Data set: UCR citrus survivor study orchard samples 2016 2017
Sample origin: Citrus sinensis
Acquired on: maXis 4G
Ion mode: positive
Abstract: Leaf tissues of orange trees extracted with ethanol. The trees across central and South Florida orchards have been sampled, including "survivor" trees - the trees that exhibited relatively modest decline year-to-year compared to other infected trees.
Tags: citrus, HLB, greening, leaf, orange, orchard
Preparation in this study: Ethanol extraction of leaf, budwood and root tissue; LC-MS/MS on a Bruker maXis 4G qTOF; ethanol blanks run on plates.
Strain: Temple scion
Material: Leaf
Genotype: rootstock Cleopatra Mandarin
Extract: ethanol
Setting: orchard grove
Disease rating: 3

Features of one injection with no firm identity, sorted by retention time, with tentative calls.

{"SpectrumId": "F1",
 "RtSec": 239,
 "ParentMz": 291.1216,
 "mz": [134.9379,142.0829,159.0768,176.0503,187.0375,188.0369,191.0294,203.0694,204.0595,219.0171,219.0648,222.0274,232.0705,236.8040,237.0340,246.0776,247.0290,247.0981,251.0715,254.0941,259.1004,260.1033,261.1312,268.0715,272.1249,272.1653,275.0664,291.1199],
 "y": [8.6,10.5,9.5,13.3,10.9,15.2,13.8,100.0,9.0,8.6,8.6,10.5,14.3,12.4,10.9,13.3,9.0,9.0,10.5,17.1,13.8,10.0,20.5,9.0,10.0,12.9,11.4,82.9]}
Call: Best ion formula, uncertain: C16H19O5+. This scan alone may not settle the call.

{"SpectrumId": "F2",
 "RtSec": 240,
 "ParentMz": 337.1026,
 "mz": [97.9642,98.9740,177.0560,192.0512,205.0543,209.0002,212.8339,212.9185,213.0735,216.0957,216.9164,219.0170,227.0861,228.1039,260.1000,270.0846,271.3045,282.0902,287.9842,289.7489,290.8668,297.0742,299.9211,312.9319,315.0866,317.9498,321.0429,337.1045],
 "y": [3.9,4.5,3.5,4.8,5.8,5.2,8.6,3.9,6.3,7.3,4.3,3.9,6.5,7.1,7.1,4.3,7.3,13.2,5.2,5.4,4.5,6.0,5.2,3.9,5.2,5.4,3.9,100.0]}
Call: Best ion formula, uncertain: C18H18NaO5+. This ion alone may not settle the call.

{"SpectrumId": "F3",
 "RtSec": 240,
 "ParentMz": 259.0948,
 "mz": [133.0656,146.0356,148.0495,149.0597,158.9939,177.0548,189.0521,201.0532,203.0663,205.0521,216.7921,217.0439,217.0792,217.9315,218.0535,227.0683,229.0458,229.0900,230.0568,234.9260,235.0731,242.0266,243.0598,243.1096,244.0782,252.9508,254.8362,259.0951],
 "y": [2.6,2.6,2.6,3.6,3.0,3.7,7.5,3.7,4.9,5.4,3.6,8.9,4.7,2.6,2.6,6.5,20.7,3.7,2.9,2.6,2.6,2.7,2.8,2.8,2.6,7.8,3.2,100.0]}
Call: Best ion formula, uncertain: C15H15O4+.

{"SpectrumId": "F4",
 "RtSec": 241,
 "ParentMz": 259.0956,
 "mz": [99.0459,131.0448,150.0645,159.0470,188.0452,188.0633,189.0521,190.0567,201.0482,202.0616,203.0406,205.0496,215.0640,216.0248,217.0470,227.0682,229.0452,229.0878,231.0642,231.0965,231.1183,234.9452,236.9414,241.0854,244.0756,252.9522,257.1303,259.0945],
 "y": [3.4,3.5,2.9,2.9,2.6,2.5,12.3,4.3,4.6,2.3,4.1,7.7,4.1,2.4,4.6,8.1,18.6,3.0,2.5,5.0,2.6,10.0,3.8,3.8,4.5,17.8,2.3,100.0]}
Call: Best ion formula, uncertain: C15H15O4+.

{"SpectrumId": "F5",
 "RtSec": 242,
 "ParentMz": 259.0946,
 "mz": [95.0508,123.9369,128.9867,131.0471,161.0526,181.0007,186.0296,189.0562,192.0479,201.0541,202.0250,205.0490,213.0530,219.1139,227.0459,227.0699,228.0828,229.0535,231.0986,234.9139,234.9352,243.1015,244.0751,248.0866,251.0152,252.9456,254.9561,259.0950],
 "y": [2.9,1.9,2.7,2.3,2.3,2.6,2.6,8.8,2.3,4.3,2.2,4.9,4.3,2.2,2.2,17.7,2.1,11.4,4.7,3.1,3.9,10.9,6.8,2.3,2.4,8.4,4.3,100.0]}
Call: Ion formula C15H15O4+; adduct and structure open. This scan alone may not settle the call.

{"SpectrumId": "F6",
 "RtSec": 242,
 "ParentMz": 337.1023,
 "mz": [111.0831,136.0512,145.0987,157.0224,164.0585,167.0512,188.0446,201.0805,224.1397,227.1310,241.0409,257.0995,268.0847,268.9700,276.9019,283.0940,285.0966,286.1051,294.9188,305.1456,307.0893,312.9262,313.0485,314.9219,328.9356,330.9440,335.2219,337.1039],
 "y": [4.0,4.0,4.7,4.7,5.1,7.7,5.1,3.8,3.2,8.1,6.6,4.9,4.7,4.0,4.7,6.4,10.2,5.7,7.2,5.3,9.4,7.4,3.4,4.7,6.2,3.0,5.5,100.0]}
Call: Ion formula C18H18NaO5+; adduct and structure open. This ion alone may not settle the call.

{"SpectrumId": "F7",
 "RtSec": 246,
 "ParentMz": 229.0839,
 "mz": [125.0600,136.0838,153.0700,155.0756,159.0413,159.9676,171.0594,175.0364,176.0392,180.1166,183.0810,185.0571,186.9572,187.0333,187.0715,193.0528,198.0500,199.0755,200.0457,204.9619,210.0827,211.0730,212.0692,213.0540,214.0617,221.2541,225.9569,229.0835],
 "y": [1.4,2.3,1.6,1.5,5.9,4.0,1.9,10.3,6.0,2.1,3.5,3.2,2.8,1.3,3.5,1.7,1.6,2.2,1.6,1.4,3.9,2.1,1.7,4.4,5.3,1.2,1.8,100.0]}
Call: Ion formula C14H13O3+; adduct and structure open. This scan alone may not settle the call.

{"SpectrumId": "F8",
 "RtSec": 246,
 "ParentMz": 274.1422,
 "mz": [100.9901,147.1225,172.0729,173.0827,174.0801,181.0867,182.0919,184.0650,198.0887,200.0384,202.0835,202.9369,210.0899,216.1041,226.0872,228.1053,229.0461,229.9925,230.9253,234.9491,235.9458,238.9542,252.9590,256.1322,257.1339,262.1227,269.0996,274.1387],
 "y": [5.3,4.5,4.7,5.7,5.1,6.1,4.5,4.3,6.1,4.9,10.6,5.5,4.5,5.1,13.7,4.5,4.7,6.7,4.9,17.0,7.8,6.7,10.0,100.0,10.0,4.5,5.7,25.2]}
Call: Best ion formula, uncertain: C16H20NO3+.
Peak formulas, by exact mass: 274.1387 C16H20NO3+ (precursor); 256.1322 C16H18NO2+ (H2O lost); 210.0899 C14H12NO+ (C2H8O2 lost); 202.0835 C12H12NO2+ (C4H8O lost); 198.0887 C13H12NO+ (C3H8O2 lost)

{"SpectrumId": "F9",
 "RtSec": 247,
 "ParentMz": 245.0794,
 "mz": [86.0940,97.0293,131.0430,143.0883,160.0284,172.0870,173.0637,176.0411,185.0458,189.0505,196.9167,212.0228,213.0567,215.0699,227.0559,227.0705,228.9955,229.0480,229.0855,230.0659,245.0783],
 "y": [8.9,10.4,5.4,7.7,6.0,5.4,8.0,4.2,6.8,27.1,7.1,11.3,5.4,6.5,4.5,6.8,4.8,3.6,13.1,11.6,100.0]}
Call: Ion formula C14H13O4+; adduct and structure open. This scan alone may not settle the call.

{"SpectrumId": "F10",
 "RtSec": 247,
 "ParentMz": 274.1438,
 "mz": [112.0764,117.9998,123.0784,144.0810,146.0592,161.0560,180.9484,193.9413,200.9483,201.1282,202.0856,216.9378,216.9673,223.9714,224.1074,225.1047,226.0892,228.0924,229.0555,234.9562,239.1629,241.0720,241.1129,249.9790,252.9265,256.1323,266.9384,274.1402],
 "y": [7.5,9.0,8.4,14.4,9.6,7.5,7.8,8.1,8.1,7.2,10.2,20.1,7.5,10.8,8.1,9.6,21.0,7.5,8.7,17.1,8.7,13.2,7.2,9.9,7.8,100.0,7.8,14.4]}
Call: Likely formula C16H19NO3 ([M+H]+, ion C16H20NO3+).
Peak formulas, by exact mass: 274.1402 C16H20NO3+ (precursor); 256.1323 C16H18NO2+ (H2O lost); 224.1074 C15H14NO+ (CH6O2 lost); 202.0856 C12H12NO2+ (C4H8O lost); 146.0592 C9H8NO+; 144.0810 C10H10N+; 123.0784 C8H11O+

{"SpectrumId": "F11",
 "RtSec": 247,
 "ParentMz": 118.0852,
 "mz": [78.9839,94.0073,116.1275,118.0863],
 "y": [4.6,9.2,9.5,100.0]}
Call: Best ion formula, uncertain: C5H12NO2+. This scan alone may not settle the call.

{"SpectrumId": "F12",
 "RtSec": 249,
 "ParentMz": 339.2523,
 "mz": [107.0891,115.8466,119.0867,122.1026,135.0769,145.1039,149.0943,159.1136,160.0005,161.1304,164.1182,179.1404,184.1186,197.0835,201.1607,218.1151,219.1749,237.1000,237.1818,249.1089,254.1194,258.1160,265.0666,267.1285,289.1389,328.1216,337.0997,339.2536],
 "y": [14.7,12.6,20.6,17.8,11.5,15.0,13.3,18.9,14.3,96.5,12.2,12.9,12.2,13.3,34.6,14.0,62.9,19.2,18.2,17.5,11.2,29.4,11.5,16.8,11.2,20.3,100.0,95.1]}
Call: Best ion formula, uncertain: C20H35O4+. Some main peaks are unassigned, so the spectrum may be mixed.

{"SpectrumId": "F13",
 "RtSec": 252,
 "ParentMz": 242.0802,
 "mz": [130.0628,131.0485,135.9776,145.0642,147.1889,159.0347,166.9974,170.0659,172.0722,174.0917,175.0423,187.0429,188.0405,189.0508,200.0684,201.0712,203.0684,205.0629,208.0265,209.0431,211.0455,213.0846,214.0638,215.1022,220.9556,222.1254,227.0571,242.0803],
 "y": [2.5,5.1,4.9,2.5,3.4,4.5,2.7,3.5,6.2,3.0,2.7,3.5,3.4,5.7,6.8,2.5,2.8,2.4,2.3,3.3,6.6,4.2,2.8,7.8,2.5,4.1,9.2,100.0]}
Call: Ion formula C14H12NO3+; adduct and structure open. This scan alone may not settle the call.

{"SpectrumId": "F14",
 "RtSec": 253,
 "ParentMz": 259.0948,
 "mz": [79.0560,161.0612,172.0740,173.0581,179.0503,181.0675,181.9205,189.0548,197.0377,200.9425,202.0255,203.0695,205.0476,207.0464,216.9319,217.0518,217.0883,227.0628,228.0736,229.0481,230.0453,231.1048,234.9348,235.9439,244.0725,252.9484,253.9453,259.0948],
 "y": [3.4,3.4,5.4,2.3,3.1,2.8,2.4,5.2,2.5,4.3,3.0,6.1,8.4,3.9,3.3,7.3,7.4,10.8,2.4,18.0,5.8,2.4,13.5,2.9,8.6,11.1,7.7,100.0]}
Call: Ion formula C15H15O4+; adduct and structure open. This scan alone may not settle the call.

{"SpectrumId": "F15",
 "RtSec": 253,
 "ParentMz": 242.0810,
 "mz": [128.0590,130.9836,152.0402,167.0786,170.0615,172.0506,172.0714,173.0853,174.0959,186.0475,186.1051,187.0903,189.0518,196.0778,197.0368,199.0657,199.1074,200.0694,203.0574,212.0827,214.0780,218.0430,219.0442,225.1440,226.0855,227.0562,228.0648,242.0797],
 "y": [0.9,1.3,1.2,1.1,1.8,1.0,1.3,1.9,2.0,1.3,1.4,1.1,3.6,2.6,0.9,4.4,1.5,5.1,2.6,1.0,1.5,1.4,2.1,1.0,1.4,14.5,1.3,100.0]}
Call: Likely formula C14H11NO3 ([M+H]+, ion C14H12NO3+).
Possible structures for C14H11NO3 [M+H]+ (probability): Koeniginequinone A, COc1ccc2c3c([nH]c2c1)C(=O)C=C(C)C3=O (0.09); 8-methoxy-3-methyl-9H-carbazole-1,4-dione, COc1cccc2c3c([nH]c12)C(=O)C=C(C)C3=O (0.07); 8-methoxy-2-methyl-9H-carbazole-1,4-dione, COc1cccc2c3c([nH]c12)C(=O)C(C)=CC3=O (0.04); 1,3-dihydroxy-N-methylacridone, Cn1c2ccccc2c(=O)c2c(O)cc(O)cc21 (0.04); none of these (0.76)
Peak formulas, by exact mass: 242.0797 C14H12NO3+ (precursor); 228.0648 C13H10NO3+ (CH2 lost); 200.0694 C12H10NO2+ (C2H2O lost); 189.0518 C11H9O3+ (C3H3N lost)

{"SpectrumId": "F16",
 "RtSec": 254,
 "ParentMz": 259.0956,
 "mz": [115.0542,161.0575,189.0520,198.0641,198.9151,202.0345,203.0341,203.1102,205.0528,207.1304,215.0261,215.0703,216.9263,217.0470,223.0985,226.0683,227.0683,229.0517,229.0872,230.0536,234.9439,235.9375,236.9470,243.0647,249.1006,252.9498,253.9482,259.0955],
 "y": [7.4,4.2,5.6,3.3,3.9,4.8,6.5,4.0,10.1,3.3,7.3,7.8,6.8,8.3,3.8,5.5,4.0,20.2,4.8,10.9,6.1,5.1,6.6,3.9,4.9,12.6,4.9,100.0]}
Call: Best ion formula, uncertain: C15H15O4+.

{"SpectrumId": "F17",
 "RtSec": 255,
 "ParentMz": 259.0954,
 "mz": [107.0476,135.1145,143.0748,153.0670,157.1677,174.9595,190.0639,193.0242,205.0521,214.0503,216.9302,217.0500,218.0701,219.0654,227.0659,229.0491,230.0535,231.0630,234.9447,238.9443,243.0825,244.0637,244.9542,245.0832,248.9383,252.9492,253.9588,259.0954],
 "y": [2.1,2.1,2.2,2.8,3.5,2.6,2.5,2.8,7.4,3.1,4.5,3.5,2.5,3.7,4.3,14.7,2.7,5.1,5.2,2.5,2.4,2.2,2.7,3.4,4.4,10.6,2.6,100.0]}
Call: Best ion formula, uncertain: C15H15O4+.

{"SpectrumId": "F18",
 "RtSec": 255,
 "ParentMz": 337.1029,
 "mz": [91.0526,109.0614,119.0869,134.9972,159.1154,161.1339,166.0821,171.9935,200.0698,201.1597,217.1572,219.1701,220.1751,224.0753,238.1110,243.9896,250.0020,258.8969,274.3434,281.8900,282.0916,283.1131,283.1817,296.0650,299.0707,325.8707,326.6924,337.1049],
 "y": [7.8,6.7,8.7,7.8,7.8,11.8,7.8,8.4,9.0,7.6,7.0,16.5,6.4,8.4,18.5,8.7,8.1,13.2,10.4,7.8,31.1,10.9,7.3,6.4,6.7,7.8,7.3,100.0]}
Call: Best ion formula, uncertain: C18H18NaO5+. This ion alone may not settle the call.

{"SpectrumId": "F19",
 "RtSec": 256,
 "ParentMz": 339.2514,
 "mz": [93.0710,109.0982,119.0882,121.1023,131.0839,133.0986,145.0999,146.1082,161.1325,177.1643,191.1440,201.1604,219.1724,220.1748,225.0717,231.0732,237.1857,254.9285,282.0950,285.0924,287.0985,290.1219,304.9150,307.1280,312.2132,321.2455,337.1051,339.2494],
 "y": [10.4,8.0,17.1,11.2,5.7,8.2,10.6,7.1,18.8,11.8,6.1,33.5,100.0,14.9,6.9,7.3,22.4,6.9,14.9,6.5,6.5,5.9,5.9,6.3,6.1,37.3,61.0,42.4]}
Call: Best ion formula, uncertain: C20H35O4+.
